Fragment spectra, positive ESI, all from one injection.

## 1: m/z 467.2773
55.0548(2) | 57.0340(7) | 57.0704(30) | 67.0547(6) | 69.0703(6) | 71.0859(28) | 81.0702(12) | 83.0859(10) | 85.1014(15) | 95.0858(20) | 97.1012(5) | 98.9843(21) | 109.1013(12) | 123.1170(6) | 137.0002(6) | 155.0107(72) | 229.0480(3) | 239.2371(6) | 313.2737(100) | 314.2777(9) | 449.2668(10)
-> Ion formula probably C22H44O8P+. Likely class: Glycerophospholipids. Elutes at 397 s.
Peak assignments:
  57.0340: C3H5O+
  57.0704: C4H9+
  67.0547: C5H7+
  69.0703: C5H9+
  71.0859: C5H11+
  81.0702: C6H9+
  83.0859: C6H11+
  85.1014: C6H13+
  95.0858: C7H11+
  97.1012: C7H13+
  98.9843: H4O4P+
  109.1013: C8H13+
  123.1170: C9H15+
  137.0002: C3H6O4P+
  155.0107: C3H8O5P+
  239.2371: C16H31O+
  313.2737: C19H37O3+ loss of C3H7O5P
  449.2668: C22H42O7P+ loss of H2O

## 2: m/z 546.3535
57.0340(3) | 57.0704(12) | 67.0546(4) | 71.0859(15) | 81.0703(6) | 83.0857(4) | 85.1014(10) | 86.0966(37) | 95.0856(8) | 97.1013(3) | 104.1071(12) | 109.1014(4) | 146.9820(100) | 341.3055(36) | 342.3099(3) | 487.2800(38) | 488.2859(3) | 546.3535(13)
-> Likely formula C26H54NO7P ([M+Na]+, ion C26H54NNaO7P+). Likely class: Glycerophospholipids. Elutes at 405 s.
Peak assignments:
  57.0704: C4H9+
  71.0859: C5H11+
  81.0703: C6H9+
  85.1014: C6H13+
  86.0966: C5H12N+
  95.0856: C7H11+
  104.1071: C5H14NO+
  146.9820: C2H5NaO4P+
  341.3055: C21H41O3+
  487.2800: C23H45NaO7P+ loss of C3H9N
  546.3535: C26H54NNaO7P+ (precursor)

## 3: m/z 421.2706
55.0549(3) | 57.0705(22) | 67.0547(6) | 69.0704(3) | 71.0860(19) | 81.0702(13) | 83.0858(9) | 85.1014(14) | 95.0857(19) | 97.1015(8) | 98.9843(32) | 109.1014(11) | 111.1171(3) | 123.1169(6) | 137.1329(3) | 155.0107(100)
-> Ion formula probably C21H42O6P+. Likely class: Glycerophospholipids. Elutes at 408 s.
Ranked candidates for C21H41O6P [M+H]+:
  CPA(18:0/0:0), CCCCCCCCCCCCCCCCCC(=O)OCC1COP(=O)(O)O1, p=41%
  other, p=59%
Peak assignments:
  57.0705: C4H9+
  67.0547: C5H7+
  71.0860: C5H11+
  81.0702: C6H9+
  83.0858: C6H11+
  85.1014: C6H13+
  95.0857: C7H11+
  97.1015: C7H13+
  98.9843: H4O4P+
  109.1014: C8H13+
  123.1169: C9H15+
  155.0107: C3H8O5P+

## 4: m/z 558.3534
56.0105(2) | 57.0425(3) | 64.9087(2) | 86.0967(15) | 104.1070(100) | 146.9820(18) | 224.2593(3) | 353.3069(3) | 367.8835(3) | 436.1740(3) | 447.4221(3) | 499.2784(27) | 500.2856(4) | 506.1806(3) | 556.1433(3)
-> Tentatively the lipid LPC 19:1 (C27H54NO7P, [M+Na]+). Elutes at 401 s.
Peak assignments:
  86.0967: C5H12N+
  104.1070: C5H14NO+
  146.9820: C2H5NaO4P+
  499.2784: C24H45NaO7P+ loss of C3H9N

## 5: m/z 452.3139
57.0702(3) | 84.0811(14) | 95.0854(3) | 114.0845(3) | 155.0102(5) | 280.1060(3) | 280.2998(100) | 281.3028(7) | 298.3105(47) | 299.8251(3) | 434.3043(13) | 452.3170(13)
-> Tentatively the lipid LPE O-17:1 (C22H46NO6P, [M+H]+). Elutes at 401 s.
Peak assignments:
  84.0811: C5H10N+
  155.0102: C3H8O5P+
  280.2998: C19H38N+ loss of C3H9O6P
  298.3105: C19H40NO+ loss of C3H7O5P
  434.3043: C22H45NO5P+ loss of H2O
  452.3170: C22H47NO6P+ (precursor)

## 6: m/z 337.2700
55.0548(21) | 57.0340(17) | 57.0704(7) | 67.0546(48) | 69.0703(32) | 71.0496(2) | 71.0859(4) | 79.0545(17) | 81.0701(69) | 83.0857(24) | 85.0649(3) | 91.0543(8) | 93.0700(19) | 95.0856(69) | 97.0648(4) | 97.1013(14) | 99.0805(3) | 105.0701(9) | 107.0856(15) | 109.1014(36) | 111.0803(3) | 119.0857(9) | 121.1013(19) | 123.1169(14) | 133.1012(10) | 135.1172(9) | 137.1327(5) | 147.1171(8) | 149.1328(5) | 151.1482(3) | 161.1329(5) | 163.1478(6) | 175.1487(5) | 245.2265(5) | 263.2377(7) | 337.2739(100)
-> Tentative formulas, best first: C16H37N2O5+ 0.14. Low-mass fragments fit 137.1327 C10H17+, 135.1172 C10H15+, 133.1012 C10H13+, 123.1169 C9H15+, 121.1013 C9H13+, 119.0857 C9H11+, 109.1014 C8H13+, 107.0856 C8H11+, 105.0701 C8H9+, 97.1013 C7H13+, 97.0648 C6H9O+, 95.0856 C7H11+, 93.0700 C7H9+, 91.0543 C7H7+, 83.0857 C6H11+, 81.0701 C6H9+, 79.0545 C6H7+, 71.0859 C5H11+, 69.0703 C5H9+, 67.0546 C5H7+, 57.0704 C4H9+, 57.0340 C3H5O+, 55.0548 C4H7+. Elutes at 414 s.

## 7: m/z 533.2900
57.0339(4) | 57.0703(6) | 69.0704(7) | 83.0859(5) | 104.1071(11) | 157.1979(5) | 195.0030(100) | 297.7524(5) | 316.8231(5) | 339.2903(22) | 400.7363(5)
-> Low-mass fragments fit 104.1071 C5H14NO+, 83.0859 C6H11+, 69.0704 C5H9+, 57.0703 C4H9+. Elutes at 402 s.

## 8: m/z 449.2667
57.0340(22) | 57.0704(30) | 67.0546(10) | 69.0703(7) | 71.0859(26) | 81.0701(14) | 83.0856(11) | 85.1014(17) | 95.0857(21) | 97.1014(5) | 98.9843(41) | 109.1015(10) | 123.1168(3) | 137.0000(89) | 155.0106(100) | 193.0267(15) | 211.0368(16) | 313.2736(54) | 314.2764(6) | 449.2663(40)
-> Likely formula C22H41O7P ([M+H]+, ion C22H42O7P+). This ion alone may not settle the call. Elutes at 397 s.
Peak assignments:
  57.0340: C3H5O+
  57.0704: C4H9+
  67.0546: C5H7+
  69.0703: C5H9+
  71.0859: C5H11+
  81.0701: C6H9+
  83.0856: C6H11+
  85.1014: C6H13+
  95.0857: C7H11+
  97.1014: C7H13+
  98.9843: H4O4P+
  109.1015: C8H13+
  137.0000: C3H6O4P+
  155.0106: C3H8O5P+
  193.0267: C6H10O5P+
  211.0368: C6H12O6P+
  313.2736: C19H37O3+ loss of C3H5O4P
  449.2663: C22H42O7P+ (precursor)

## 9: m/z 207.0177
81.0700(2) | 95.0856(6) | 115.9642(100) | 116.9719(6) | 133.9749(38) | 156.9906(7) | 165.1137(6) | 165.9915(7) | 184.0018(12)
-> Reads as inorganic or metal-containing ion. This scan alone may not settle the call. Elutes at 399 s.

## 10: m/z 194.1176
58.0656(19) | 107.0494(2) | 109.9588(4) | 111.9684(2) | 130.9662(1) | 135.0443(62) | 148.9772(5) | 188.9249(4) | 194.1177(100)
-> Composition C11H16NO2+; not identified further. This scan alone may not settle the call. Elutes at 403 s.
Ranked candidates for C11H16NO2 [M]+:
  (4-carboxyphenyl)methyl-trimethylazanium, C[N+](C)(C)Cc1ccc(C(=O)O)cc1, p=47%
  other, p=53%
Peak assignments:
  58.0656: C3H8N+ loss of C8H8O2
  135.0443: C8H7O2+ loss of C3H9N
  194.1177: C11H16NO2+ (precursor)

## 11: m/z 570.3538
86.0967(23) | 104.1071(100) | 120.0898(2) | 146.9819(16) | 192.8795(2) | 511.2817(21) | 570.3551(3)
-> Tentatively the lipid LPC 20:2 (C28H54NO7P, [M+Na]+). Elutes at 397 s.
Peak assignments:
  86.0967: C5H12N+
  104.1071: C5H14NO+
  146.9819: C2H5NaO4P+
  511.2817: C25H45NaO7P+ loss of C3H9N
  570.3551: C28H54NNaO7P+ (precursor)

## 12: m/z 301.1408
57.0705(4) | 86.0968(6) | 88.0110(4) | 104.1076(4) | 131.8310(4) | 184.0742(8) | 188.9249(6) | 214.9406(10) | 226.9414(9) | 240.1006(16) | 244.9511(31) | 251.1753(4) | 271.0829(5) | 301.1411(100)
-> Low-mass fragments fit 104.1076 C5H14NO+, 86.0968 C5H12N+, 57.0705 C4H9+. Elutes at 404 s.

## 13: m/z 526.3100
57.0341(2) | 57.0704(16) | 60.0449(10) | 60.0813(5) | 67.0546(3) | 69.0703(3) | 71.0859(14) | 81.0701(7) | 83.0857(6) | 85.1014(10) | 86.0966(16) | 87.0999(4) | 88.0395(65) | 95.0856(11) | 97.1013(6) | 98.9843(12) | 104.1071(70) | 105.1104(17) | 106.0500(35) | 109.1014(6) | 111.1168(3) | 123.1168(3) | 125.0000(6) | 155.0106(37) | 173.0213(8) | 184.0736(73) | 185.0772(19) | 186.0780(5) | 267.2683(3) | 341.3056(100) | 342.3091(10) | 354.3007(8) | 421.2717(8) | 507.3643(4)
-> Low-mass fragments fit 109.1014 C8H13+, 106.0500 C3H8NO3+, 104.1071 C5H14NO+, 97.1013 C7H13+, 95.0856 C7H11+, 88.0395 C3H6NO2+, 86.0966 C5H12N+, 85.1014 C6H13+, 83.0857 C6H11+, 81.0701 C6H9+, 71.0859 C5H11+, 60.0449 C2H6NO+, 57.0704 C4H9+. Elutes at 415 s.

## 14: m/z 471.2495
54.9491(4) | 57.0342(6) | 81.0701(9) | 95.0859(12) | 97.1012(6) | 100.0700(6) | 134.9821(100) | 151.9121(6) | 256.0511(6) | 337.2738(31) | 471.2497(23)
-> [M+Na]+ of C22H41O7P; a weak lead is CCCCCC=CCC=CCCCCCCCC(=O)OCC(O)COP(=O)(O)OC or something close to it. Likely class: Glycerophospholipids. Elutes at 405 s.
Ranked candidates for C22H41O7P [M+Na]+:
  CCCCCC=CCC=CCCCCCCCC(=O)OCC(O)COP(=O)(O)OC, p=52%
  CCCCCC=CCC=CCCCCCCCC(=O)OC(CO)COP(=O)(O)OC (in silico), p=6%
  other, p=42%
Peak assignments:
  57.0342: C3H5O+
  81.0701: C6H9+
  95.0859: C7H11+
  97.1012: C7H13+
  134.9821: CH5NaO4P+
  337.2738: C21H37O3+ loss of CH4NaO4P
  471.2497: C22H41NaO7P+ (precursor)

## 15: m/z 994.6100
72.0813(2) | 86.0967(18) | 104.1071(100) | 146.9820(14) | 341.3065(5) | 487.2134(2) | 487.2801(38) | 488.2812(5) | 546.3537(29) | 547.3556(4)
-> Low-mass fragments fit 104.1071 C5H14NO+, 86.0967 C5H12N+. Elutes at 413 s.

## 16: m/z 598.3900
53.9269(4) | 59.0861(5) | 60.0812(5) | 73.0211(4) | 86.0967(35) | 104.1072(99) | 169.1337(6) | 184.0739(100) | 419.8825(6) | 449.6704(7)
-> Tentatively the lipid LPC 24:5 (C32H56NO7P, [M+H]+). Elutes at 406 s.
Peak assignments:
  59.0861: C4H11+
  60.0812: C3H10N+
  86.0967: C5H12N+
  104.1072: C5H14NO+
  184.0739: C5H15NO4P+

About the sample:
Species: Mus musculus
Mass spectrometer: Q Exactive
Preparation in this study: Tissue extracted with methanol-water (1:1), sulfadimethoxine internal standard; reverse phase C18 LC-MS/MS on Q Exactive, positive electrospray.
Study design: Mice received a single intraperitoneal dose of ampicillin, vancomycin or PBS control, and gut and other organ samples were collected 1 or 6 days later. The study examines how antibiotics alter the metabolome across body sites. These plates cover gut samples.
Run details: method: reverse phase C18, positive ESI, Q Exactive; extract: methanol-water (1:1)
Study: ABX 3D Mouse Plates 1-16
Keywords: 3DMouse
